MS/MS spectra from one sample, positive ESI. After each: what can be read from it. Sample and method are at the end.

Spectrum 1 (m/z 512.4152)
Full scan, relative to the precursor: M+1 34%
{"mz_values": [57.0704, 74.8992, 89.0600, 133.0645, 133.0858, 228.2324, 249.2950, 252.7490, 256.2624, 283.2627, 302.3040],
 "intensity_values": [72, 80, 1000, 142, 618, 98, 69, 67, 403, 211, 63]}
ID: Likely Dodecylheptaglycol, CCCCCCCCCCCCOCCOCCOCCOCCOCCOCCOCCO or a close isomer (C26H54O8, [M+NH4]+). Class: Organooxygen compounds. Confidence 0.71. RT = 13.9 min Collision energy 30.
Possible structures for C26H54O8 [M+NH4]+ (probability): Dodecylheptaglycol, CCCCCCCCCCCCOCCOCCOCCOCCOCCOCCOCCO: 71% | none of these: 29%
Annotated peaks: 57.0704: C4H9+ | 89.0600: C4H9O2+ | 133.0645: C9H9O+ | 133.0858: C6H13O3+ | 228.2324: C14H30NO+

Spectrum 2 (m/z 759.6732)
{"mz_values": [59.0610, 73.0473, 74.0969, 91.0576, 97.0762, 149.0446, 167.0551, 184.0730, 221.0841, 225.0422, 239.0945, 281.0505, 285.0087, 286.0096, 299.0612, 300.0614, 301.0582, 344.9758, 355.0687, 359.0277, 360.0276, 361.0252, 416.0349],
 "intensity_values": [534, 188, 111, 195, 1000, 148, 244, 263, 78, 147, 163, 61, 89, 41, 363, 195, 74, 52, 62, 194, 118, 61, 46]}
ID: Reads as siloxane background ion. This scan alone may not settle the call. Confidence 0.93. The spectrum may be mixed. RT = 13.9 min Collision energy 30.

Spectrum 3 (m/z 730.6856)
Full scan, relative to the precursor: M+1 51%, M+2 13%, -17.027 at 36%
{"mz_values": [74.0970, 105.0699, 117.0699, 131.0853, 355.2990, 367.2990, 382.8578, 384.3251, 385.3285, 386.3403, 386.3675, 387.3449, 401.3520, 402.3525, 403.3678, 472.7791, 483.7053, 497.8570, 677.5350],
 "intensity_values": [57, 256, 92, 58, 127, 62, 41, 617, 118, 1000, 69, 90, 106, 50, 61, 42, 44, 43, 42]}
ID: Small ions: 131.0853 C10H11+, 117.0699 C9H9+, 105.0699 C8H9+. Formula: undetermined. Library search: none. RT = 13.9 min Collision energy 30.

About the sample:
Acquired on: Thermo Q Exactive HF-X Orbitrap
Study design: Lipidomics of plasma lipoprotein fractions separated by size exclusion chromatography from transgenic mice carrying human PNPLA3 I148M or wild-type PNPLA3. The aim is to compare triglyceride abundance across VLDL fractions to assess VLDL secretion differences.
Sample metadata: run type: pooled QC; method: reversed phase C30, polarity switching; chromatography: Reversed phase; Thermo Accucore C30 (150 x 2.1 mm, 2.6 µm); sample source: Plasma VLDL Fraction; material: Blood (plasma)
Title: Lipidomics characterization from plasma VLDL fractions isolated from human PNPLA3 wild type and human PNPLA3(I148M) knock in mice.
